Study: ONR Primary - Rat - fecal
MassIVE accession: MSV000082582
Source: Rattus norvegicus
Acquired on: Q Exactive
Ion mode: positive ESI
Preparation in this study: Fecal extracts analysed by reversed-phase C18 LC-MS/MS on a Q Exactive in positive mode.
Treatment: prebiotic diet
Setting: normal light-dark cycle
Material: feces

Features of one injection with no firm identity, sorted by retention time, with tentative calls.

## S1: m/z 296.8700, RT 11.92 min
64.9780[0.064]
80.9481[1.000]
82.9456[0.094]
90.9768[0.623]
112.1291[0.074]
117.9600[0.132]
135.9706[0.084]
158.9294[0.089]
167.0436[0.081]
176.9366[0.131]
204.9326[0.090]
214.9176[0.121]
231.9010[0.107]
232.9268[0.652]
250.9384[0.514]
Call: Likely inorganic or metal-containing ion.

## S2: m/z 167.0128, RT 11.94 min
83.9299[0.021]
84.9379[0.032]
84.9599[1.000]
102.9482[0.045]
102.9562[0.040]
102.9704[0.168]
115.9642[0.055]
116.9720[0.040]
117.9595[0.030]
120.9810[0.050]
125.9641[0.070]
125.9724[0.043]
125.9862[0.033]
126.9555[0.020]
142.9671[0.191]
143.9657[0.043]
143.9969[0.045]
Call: Likely inorganic or metal-containing ion.

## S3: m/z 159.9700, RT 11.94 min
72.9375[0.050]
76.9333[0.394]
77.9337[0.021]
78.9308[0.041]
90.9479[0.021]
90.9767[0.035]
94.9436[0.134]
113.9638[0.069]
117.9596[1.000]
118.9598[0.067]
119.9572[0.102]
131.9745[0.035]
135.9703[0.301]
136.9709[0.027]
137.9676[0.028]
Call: Likely inorganic or metal-containing ion.

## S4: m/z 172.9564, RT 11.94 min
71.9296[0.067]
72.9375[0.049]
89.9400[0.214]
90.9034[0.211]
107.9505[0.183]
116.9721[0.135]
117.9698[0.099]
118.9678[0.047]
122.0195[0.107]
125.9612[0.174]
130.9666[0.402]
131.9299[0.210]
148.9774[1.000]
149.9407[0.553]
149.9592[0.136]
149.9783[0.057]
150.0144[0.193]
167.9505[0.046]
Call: Likely inorganic or metal-containing ion.

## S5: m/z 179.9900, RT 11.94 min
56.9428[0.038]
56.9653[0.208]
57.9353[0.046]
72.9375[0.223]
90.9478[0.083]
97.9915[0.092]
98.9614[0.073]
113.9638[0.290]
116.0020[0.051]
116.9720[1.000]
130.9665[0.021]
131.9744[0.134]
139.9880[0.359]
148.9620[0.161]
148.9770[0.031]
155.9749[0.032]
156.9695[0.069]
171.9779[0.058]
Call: Likely inorganic or metal-containing ion.

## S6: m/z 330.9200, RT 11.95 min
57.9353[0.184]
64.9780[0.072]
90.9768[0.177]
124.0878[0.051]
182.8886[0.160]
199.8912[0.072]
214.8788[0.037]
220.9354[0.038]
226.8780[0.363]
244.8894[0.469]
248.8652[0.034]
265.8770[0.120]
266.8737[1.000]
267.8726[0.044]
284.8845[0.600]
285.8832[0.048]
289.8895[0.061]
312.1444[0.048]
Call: Likely inorganic or metal-containing ion.

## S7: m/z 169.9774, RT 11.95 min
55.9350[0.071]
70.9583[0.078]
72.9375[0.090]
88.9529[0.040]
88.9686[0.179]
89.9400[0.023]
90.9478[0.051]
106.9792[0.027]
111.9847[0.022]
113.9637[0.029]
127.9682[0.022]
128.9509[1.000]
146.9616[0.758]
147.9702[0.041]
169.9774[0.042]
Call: Likely inorganic or metal-containing ion.

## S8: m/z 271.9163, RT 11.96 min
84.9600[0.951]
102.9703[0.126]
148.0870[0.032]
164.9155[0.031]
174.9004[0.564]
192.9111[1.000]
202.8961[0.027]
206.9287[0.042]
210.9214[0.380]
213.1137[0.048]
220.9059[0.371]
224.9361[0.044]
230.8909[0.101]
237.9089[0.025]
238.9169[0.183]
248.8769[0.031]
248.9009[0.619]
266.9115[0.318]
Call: Likely inorganic or metal-containing ion.

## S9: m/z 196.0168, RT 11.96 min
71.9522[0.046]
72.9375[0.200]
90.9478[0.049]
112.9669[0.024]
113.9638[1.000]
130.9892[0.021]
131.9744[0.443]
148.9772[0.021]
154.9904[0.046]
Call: Likely inorganic or metal-containing ion.

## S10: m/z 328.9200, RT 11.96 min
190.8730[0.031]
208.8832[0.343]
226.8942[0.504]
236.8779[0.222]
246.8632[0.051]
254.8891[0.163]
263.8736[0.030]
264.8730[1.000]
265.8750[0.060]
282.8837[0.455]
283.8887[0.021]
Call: Likely inorganic or metal-containing ion.

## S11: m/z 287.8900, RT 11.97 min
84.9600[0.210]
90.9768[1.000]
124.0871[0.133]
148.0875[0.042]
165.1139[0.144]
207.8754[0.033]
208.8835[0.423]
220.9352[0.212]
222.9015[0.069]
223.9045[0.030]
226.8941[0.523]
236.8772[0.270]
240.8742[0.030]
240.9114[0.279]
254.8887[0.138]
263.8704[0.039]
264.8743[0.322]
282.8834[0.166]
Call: Likely inorganic or metal-containing ion.

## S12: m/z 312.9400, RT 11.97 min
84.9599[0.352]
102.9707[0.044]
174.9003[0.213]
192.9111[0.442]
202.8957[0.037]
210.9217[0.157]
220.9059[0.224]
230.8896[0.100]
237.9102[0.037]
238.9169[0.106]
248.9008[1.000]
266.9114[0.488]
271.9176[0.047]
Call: Likely inorganic or metal-containing ion.

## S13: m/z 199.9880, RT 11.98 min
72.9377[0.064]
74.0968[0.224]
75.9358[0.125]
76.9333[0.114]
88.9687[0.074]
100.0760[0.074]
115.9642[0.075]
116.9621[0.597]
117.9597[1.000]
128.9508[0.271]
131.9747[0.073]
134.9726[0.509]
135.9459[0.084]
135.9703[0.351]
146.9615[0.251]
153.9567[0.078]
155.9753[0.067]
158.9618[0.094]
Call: Likely inorganic or metal-containing ion.

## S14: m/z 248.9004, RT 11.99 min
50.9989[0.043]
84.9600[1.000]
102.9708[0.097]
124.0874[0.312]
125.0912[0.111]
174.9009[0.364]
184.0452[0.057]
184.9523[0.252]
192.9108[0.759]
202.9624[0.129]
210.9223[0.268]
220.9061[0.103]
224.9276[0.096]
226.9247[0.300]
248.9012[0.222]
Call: Likely inorganic or metal-containing ion.

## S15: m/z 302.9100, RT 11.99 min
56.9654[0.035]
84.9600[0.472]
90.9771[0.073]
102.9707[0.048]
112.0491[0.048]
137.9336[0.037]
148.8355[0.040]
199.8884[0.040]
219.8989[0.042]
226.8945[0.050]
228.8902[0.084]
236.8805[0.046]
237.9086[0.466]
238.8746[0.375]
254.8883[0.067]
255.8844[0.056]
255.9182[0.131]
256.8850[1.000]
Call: Likely inorganic or metal-containing ion.
